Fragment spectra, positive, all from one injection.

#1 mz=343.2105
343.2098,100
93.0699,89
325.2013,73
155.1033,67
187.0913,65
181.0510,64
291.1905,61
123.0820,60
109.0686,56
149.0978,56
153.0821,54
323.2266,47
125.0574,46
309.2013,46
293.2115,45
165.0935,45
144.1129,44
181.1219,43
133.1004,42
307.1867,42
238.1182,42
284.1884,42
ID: Ion formula probably C18H31O6+. This scan alone may not settle the call. Much of the strong signal is not assigned to this ion. Observed at 4.0 min.

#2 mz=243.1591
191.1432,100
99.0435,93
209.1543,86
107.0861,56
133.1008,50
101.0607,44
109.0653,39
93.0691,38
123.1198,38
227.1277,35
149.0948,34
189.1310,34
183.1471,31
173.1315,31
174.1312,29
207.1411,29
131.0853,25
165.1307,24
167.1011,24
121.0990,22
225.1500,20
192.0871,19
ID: Ion formula probably C13H23O4+. Observed at 4.0 min.

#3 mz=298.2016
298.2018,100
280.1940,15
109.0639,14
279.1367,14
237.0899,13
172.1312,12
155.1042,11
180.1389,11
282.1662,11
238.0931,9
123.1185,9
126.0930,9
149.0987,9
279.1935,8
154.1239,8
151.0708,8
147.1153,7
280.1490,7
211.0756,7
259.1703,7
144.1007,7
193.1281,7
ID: Ion C16H28NO4+, likely [M+H]+ of C16H27NO4; structure open. Observed at 4.0 min.

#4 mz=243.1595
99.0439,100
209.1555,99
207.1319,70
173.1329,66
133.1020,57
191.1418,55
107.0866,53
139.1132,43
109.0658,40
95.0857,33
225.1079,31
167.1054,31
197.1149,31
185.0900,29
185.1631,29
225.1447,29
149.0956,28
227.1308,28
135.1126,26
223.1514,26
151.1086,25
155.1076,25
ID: Ion formula probably C13H23O4+. Observed at 4.1 min.

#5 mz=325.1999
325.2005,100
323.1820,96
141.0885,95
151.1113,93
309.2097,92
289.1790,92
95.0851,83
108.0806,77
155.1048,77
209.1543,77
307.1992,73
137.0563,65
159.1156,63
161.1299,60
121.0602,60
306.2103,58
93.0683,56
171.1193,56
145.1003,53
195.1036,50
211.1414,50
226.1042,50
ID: Ion formula probably C18H29O5+. This scan alone may not settle the call. Much of the strong signal is not assigned to this ion. Observed at 4.1 min.

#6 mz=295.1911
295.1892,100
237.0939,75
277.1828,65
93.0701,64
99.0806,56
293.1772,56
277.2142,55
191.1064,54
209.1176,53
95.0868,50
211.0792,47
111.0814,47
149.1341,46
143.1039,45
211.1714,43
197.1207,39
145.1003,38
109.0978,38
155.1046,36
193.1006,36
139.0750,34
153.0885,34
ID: Composition C17H27O4+; not identified further. This scan alone may not settle the call. Observed at 4.1 min.

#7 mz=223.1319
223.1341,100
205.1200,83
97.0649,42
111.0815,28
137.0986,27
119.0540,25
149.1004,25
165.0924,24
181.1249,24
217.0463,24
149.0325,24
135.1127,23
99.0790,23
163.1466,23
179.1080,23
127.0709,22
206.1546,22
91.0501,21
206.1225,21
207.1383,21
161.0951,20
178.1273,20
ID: Ion formula probably C13H19O3+. This scan alone may not settle the call. Observed at 4.1 min.

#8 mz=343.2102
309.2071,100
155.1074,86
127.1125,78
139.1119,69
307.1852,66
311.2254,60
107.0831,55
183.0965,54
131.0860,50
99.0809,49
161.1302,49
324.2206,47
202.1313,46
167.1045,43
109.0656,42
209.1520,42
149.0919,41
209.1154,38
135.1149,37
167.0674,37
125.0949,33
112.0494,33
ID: Ion formula probably C18H31O6+. This scan alone may not settle the call. Observed at 4.1 min.

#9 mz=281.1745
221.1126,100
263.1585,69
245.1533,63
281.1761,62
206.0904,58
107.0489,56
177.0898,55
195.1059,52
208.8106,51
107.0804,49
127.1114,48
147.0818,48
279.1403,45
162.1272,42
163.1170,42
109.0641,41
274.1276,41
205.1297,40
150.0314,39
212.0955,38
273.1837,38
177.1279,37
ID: Ion formula probably C16H25O4+. Much of the strong signal is not assigned to this ion. Observed at 4.1 min.

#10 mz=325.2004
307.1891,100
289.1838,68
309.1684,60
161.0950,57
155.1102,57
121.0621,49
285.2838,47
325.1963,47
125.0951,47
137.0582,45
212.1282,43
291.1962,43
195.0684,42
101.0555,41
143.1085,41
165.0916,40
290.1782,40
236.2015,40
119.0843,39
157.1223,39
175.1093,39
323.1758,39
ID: Ion formula probably C18H29O5+. Observed at 4.1 min.

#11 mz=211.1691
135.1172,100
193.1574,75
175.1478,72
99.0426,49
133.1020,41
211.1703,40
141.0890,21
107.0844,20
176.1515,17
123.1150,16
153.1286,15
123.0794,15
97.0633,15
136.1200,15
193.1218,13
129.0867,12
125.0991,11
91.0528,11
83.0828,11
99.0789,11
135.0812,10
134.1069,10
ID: Composition C13H23O2+; not identified further. This scan alone may not settle the call. Observed at 4.1 min.

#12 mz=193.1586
135.1174,100 (C10H15+ (loss of C3H6O))
175.1481,85 (C13H19+ (loss of H2O))
193.1584,74 (precursor)
119.0845,28 (C9H11+ (loss of C4H10O))
133.0998,26
137.0943,17
93.0705,16 (C7H9+)
105.0707,13 (C8H9+ (loss of C5H12O))
151.1097,13
136.1168,12
147.1179,12 (C11H15+ (loss of C2H6O))
175.1127,11
135.0756,11
176.1490,10
189.1335,9
125.1161,9
125.0960,8 (C8H13O+ (loss of C5H8))
129.0943,8
95.0827,7
137.1281,7
107.0826,7
134.0562,7
ID: Ion C13H21O+, likely [M+H]+ of C13H20O; structure open. (p = 0.71). Observed at 4.1 min.
Chance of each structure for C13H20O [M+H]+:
- beta-ionone, CC(=O)C=CC1=C(C)CCCC1(C)C (19%)
- Ionone, CC(=O)C=CC1C(C)=CCCC1(C)C (11%)
- pseudoionone, CC(=O)C=CC=C(C)CCC=C(C)C (9%)
- Cycloionone, CC1=CC=C2C(C)(C)CCCC2(C)O1 (6%)
- CC(=O)CCC1=C(C)C=CCC1(C)C (5%)
- something else (50%)

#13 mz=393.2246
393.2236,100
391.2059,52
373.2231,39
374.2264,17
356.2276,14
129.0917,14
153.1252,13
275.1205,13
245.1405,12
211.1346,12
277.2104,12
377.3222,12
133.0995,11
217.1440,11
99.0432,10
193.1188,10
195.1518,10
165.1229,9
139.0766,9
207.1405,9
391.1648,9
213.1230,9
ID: Ion formula probably C20H34NaO6+. Observed at 4.2 min.

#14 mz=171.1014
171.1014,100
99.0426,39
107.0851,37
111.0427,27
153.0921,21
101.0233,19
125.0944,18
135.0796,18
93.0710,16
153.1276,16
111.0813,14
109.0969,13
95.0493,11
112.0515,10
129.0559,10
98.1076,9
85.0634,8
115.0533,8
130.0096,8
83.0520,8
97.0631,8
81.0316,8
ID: Composition C9H15O3+; not identified further. This scan alone may not settle the call. Observed at 4.2 min.

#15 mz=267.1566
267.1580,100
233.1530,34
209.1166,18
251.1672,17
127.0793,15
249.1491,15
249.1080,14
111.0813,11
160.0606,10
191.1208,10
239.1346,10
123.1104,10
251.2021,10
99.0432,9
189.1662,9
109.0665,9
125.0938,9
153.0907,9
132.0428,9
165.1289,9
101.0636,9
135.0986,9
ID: Ion formula probably C13H24NaO4+. This scan alone may not settle the call. Observed at 4.2 min.

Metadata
Listed for the study as a whole: Homo sapiens, environmental samples
Mass spectrometer: maXis
Preparation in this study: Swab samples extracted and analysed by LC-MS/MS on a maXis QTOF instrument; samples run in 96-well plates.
Material: house floor surface
Dataset: Amazon skin and environmental samples
